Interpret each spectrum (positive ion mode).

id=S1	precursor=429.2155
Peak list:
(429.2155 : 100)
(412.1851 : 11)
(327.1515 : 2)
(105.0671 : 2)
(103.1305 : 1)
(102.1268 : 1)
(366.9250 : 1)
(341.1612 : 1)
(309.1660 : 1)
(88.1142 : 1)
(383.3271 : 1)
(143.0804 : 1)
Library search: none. No formula scored well. Small ions: 102.1268 C6H16N+. tR 32 s.

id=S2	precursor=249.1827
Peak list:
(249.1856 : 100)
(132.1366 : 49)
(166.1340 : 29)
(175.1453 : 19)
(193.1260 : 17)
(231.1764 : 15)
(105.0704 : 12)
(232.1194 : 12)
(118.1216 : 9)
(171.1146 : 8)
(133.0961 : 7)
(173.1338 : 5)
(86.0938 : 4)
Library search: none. No formula scored well. tR 45 s.

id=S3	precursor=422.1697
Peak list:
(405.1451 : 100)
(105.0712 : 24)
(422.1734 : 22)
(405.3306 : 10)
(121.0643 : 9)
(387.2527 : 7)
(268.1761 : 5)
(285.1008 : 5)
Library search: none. Tentative formulas, best first: C20H25FN3O6+ 0.55; C21H29NO6P+ 0.15. If C20H25FN3O6+: main product ions: 405.1451 C20H22FN2O6+, 121.0643 C8H9O+, 105.0712 C5H10FO+. Neutral losses: NH3 to 405.1451. tR 45 s.

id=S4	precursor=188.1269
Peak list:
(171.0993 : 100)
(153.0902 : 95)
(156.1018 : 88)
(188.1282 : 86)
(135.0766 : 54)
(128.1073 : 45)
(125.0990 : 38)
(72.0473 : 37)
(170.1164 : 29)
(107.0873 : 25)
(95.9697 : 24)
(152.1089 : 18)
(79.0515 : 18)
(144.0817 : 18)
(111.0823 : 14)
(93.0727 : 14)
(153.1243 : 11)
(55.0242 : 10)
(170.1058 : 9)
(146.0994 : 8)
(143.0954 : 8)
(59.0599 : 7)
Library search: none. No formula scored well. Neutral losses: NH3 to 171.0993, H2O to 170.1164, CH4O to 156.1018, H2O + NH3 to 153.0902. tR 53 s.

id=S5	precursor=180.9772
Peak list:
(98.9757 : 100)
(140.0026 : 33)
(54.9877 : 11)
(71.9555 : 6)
Reads as inorganic or metal-containing ion. Confidence 0.80. tR 58 s.

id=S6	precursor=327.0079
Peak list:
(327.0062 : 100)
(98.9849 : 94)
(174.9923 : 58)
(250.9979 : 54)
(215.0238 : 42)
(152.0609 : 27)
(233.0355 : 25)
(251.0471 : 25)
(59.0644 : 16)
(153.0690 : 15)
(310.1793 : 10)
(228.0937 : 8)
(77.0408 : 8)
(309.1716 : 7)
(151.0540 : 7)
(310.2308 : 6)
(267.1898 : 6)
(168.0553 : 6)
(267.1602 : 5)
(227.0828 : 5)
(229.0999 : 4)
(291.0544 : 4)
Likely formula C9H18Cl3O4P ([M+H]+, ion C9H19Cl3O4P+). tR 65 s.

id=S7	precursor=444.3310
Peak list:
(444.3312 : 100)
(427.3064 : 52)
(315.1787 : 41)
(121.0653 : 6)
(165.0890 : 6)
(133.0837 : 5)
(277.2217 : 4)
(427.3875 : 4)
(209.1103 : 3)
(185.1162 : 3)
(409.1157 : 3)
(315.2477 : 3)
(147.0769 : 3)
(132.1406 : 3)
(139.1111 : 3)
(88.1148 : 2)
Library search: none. No formula scored well. Neutral losses: NH3 to 427.3064. Small ions: 121.0653 C8H9O+. tR 69 s.

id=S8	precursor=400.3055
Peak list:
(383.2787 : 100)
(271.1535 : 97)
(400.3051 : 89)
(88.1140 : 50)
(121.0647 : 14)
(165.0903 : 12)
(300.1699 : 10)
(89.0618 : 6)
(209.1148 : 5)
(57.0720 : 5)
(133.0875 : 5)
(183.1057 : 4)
Tentatively Triton X-45(n=4), CC(C)(C)CC(C)(C)c1ccc(OCCOCCOCCOCCO)cc1 (C22H38O5, [M+NH4]+). Confidence 0.67. tR 74 s.
Assigned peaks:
121.0647 = C8H9O+
165.0903 = C10H13O2+
271.1535 = C14H23O5+
383.2787 = C22H39O5+
400.3051 = precursor
Candidates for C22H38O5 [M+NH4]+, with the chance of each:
Triton X-45(n=4), CC(C)(C)CC(C)(C)c1ccc(OCCOCCOCCOCCO)cc1, p=0.67
CCCCCC(C)(C)c1ccc(OCCOCCOCCOCCO)cc1, p=0.03
none of these, p=0.30

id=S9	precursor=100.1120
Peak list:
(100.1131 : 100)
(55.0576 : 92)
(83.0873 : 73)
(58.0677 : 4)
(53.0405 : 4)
The ion is C6H14N+. tR 86 s.

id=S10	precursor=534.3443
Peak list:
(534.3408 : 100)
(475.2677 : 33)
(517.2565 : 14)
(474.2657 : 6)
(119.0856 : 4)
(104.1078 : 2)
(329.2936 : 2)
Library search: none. No formula scored well. Small ions: 119.0856 C9H11+, 104.1078 C5H14NO+. tR 113 s.

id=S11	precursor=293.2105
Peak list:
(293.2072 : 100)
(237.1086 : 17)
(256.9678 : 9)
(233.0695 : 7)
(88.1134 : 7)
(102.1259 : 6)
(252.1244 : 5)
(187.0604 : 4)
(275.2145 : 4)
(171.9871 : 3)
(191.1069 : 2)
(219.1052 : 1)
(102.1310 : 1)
Tentative composition C16H30NaO3+. Another ion of the same compound would help confirm this. tR 131 s.

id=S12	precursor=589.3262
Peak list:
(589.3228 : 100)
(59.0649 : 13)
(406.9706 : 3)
Tentative composition C35H45N2O6+. Another ion of the same compound would help confirm this. tR 132 s.

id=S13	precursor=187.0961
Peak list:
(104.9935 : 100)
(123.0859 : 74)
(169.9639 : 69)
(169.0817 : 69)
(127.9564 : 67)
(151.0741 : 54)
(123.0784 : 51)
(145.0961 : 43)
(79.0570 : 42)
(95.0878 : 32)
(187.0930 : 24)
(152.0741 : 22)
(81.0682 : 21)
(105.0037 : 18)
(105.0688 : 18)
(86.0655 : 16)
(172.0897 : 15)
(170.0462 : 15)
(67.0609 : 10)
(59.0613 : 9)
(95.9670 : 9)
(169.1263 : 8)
The ion is C9H15O4+. This scan alone may not settle the call. tR 135 s.

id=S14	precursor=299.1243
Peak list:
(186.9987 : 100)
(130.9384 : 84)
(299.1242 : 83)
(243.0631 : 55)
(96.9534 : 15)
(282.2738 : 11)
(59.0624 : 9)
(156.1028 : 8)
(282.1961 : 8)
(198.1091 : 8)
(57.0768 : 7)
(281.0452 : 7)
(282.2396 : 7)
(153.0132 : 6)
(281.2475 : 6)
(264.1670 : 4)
Likely formula C12H27O2PS2 ([M+H]+, ion C12H28O2PS2+). This scan alone may not settle the call. Confidence 0.81. tR 136 s.
Assigned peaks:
130.9384 = H4O2PS2+
153.0132 = C4H10O2PS+
243.0631 = C8H20O2PS2+
299.1242 = precursor
Candidates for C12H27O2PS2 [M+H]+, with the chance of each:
1-bis(butylsulfanyl)phosphoryloxybutane, CCCCOP(=O)(SCCCC)SCCCC, p=0.14
CC(C)COP(=O)(SCC(C)C)SCC(C)C, p=0.10
2-bis(butan-2-ylsulfanyl)phosphoryloxybutane, CCC(C)OP(=O)(SC(C)CC)SC(C)CC, p=0.03
none of these, p=0.73

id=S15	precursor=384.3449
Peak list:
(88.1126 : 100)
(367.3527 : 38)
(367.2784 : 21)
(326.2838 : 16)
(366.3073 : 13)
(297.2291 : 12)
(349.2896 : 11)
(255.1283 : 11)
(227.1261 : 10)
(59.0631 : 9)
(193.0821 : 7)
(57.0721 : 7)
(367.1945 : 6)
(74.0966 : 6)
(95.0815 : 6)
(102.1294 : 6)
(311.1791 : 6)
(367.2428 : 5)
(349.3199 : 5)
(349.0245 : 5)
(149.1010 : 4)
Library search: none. No formula scored well. Small ions: 88.1126 C5H14N+, 74.0966 C4H12N+. tR 147 s.

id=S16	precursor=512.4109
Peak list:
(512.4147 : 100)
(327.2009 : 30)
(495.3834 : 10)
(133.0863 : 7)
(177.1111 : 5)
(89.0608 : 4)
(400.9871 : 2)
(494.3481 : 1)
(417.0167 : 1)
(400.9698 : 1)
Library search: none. No formula scored well. Neutral losses: NH3 to 495.3834. Small ions: 133.0863 C6H13O3+, 89.0608 C4H9O2+. Often a marker: 133.0863 (polyethylene glycol unit); isomers are possible. tR 150 s.

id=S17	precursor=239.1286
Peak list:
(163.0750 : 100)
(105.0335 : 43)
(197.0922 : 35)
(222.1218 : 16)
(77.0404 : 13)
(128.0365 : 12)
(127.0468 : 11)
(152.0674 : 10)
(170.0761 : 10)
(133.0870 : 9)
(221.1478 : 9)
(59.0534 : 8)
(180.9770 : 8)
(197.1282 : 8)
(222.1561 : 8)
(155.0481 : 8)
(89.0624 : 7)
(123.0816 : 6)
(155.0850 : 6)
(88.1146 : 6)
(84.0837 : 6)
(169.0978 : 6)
Tentative composition C13H19O4+. Confidence 0.60. tR 158 s.
Assigned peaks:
105.0335 = C7H5O+
133.0870 = C6H13O3+
155.0481 = C11H7O+
155.0850 = C12H11+
163.0750 = C10H11O2+
Candidates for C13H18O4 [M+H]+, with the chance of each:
1-(2-hydroxypropoxy)propan-2-yl benzoate, CC(O)COCC(C)OC(=O)c1ccccc1, p=0.09
1-(1-hydroxypropan-2-yloxy)propan-2-yl benzoate, CC(CO)OCC(C)OC(=O)c1ccccc1, p=0.06
none of these, p=0.85

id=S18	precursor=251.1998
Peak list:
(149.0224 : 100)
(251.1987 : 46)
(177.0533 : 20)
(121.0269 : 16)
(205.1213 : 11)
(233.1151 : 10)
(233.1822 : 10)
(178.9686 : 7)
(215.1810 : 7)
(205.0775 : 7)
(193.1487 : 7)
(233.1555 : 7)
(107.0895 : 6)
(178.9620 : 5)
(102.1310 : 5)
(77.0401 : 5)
Tentative composition C16H27O2+. tR 174 s.

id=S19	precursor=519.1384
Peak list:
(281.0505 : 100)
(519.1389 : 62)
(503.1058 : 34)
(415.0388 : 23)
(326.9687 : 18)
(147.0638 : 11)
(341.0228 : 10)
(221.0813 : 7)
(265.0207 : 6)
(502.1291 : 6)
Reads as siloxane background ion. Confidence 0.95. tR 177 s.

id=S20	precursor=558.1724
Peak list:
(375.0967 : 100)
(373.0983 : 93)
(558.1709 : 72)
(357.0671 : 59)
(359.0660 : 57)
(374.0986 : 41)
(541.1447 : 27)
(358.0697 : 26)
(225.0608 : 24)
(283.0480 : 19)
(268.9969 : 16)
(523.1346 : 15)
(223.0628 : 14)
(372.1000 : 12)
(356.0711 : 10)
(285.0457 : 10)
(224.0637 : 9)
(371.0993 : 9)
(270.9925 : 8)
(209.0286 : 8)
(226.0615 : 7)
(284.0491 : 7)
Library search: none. Tentative formulas, best first: C23H32N3O11S+ 0.21; C27H32N3O6S2+ 0.15. Neutral losses: NH3 to 541.1447, H2O + NH3 to 523.1346. tR 178 s.

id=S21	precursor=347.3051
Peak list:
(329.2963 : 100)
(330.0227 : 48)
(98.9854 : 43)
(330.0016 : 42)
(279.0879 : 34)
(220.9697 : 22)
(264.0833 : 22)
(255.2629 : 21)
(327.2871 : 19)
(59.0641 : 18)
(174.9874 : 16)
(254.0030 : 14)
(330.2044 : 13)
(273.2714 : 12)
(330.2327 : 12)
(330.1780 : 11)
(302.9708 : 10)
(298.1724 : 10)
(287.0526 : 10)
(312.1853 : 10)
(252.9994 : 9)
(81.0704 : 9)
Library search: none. No formula scored well. Neutral losses: H2O to 329.2963. Small ions: 81.0704 C6H9+. tR 192 s.

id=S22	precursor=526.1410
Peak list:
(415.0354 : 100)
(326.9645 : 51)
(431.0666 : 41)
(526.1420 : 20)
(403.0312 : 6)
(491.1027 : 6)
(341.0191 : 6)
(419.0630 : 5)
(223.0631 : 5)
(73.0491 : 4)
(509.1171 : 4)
Reads as siloxane background ion. Confidence 0.95. tR 209 s.

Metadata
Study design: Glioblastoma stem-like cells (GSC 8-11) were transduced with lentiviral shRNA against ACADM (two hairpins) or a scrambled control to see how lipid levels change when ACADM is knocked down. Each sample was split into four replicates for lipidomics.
Run details: run type: standard; material: standard lipid mix
Study: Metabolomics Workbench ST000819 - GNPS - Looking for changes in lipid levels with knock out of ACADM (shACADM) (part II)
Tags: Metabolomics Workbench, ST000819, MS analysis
